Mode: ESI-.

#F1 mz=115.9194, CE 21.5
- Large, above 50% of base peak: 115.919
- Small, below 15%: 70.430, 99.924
Reads as inorganic or metal-containing ion. This scan alone may not settle the call. RT = 1293 s

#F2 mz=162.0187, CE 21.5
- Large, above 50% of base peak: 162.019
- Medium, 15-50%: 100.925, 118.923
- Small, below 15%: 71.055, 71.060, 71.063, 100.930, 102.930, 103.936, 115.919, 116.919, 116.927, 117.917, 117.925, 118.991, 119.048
Reads as inorganic or metal-containing ion. The spectrum may be mixed. RT = 1294 s

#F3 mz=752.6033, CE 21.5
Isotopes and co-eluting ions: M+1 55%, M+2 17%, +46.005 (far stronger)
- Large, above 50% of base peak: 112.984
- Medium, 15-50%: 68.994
Best ion formula, uncertain: C42H83NNaO8-. This ion alone may not settle the call. RT = 1292 s

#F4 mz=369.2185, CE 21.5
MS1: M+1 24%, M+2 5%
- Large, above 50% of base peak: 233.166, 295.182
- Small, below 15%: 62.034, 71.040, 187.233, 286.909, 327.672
Best ion formula, uncertain: C22H29N2O3-. RT = 1296 s

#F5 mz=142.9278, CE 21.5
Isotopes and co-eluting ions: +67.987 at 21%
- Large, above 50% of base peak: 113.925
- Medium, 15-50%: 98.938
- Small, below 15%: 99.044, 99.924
Reads as inorganic or metal-containing ion. RT = 1295 s

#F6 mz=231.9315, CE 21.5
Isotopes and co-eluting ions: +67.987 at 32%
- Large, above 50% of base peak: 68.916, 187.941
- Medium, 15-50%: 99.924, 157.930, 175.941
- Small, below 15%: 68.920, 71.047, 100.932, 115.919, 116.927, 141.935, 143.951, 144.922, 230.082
Reads as inorganic or metal-containing ion. RT = 1291 s

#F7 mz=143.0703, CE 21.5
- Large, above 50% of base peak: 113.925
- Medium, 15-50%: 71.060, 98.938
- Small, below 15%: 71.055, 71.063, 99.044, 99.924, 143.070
Reads as inorganic or metal-containing ion. The spectrum may be mixed. RT = 1291 s

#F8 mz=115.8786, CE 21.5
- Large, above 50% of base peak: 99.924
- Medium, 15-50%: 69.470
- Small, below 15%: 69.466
Reads as inorganic or metal-containing ion. This scan alone may not settle the call. The spectrum may be mixed. RT = 1296 s

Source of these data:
Species: Solanum lycopersicum
Mass spectrometer: Thermo Q Exactive Plus Orbitrap
Run details: method: C30 reversed phase, negative mode; treatment: control (no waterlogging); material: roots; strain: Moneymaker; extract: isopropanol/chloroform/methanol lipid extraction; chromatography: Reversed phase; Thermo Accucore C30 (150 x 2.1mm,2.6um)
Dataset: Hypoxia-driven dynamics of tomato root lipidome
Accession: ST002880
